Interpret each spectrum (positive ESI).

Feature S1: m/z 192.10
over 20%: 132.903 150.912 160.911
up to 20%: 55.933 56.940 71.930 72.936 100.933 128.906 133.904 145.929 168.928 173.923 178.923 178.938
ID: Reads as inorganic or metal-containing ion. Estimated probability 0.80. Observed at 35 s.

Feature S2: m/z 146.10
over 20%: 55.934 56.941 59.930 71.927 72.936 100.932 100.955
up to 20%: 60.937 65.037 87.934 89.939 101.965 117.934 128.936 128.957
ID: Reads as inorganic or metal-containing ion. Estimated probability 0.80. Observed at 35 s.

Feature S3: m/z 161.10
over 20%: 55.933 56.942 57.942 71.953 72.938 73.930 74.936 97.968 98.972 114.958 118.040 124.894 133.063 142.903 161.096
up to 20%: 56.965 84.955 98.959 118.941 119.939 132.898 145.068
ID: Reads as inorganic or metal-containing ion. Estimated probability 0.80. Observed at 35 s.

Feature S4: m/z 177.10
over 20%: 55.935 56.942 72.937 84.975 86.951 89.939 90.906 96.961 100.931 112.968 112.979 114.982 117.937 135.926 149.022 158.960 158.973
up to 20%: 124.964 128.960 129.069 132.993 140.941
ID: Reads as inorganic or metal-containing ion. Estimated probability 0.80. The spectrum may be mixed. Observed at 35 s.

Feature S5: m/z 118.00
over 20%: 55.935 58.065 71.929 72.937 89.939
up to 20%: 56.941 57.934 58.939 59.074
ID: Reads as inorganic or metal-containing ion. Estimated probability 0.80. Observed at 35 s.

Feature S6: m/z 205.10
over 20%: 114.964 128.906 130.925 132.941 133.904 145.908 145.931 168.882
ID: Reads as inorganic or metal-containing ion. This scan alone may not settle the call. Estimated probability 0.78. Observed at 35 s.

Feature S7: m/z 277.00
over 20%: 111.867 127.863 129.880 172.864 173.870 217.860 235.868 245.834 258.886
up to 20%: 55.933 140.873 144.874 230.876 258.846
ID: Reads as inorganic or metal-containing ion. Estimated probability 0.80. Observed at 35 s.

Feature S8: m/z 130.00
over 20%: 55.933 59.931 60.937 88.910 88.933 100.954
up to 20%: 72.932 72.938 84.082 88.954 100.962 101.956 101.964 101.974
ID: Reads as inorganic or metal-containing ion. Estimated probability 0.80. Observed at 36 s.

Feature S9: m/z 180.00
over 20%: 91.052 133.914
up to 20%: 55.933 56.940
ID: Reads as inorganic or metal-containing ion. This scan alone may not settle the call. Estimated probability 0.78. Observed at 36 s.

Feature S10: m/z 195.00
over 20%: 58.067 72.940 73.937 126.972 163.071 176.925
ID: Reads as inorganic or metal-containing ion. This scan alone may not settle the call. Estimated probability 0.78. Observed at 36 s.

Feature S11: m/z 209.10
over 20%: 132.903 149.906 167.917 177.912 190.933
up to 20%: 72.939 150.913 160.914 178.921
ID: Reads as inorganic or metal-containing ion. Estimated probability 0.80. Observed at 36 s.

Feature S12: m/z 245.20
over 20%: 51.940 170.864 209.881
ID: Reads as inorganic or metal-containing ion. This scan alone may not settle the call. Estimated probability 0.78. Observed at 36 s.

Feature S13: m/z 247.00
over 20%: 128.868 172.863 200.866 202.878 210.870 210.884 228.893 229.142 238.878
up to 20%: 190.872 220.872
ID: Reads as inorganic or metal-containing ion. Estimated probability 0.80. Observed at 36 s.

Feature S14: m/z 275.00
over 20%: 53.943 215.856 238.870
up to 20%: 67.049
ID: Reads as inorganic or metal-containing ion. This scan alone may not settle the call. Estimated probability 0.78. Observed at 36 s.

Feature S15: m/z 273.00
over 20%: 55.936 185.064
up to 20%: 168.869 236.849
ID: Reads as inorganic or metal-containing ion. This scan alone may not settle the call. Estimated probability 0.78. Observed at 36 s.

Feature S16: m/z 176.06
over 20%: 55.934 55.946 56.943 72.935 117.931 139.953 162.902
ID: Reads as inorganic or metal-containing ion. Estimated probability 0.80. Observed at 37 s.

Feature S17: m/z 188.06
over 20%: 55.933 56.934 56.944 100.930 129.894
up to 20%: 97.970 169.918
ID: Reads as inorganic or metal-containing ion. This scan alone may not settle the call. Estimated probability 0.78. Observed at 37 s.

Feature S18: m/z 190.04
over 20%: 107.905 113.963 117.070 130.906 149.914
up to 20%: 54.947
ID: Reads as inorganic or metal-containing ion. This scan alone may not settle the call. Estimated probability 0.78. Observed at 37 s.

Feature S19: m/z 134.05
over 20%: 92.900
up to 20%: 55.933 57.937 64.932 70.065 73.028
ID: Reads as inorganic or metal-containing ion. Estimated probability 0.80. Observed at 37 s.

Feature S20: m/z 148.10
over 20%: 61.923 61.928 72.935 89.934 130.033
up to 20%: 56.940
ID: Reads as inorganic or metal-containing ion. This scan alone may not settle the call. Estimated probability 0.78. Observed at 37 s.

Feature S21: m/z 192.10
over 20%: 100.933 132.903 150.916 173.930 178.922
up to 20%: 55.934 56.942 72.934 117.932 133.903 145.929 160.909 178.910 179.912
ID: Reads as inorganic or metal-containing ion. Estimated probability 0.80. Observed at 37 s.

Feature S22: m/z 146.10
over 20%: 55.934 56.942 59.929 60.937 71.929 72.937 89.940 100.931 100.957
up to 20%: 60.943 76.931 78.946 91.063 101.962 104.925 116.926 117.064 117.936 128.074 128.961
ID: Reads as inorganic or metal-containing ion. Estimated probability 0.80. Observed at 37 s.

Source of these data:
Organism or sample type: Mus musculus
Mass spectrometer: ABI Sciex 5600 TripleTOF
Preparation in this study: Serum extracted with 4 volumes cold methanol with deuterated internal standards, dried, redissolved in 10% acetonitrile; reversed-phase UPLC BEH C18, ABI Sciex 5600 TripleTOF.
Treatment: none (chow diet)
Genotype: Ahr knockout (Ahr-/-)
Material: serum
Sample: chromatography: Reversed phase; ACQUITY UPLC BEH C18 (100 x 2.1mm,1.7um)
Data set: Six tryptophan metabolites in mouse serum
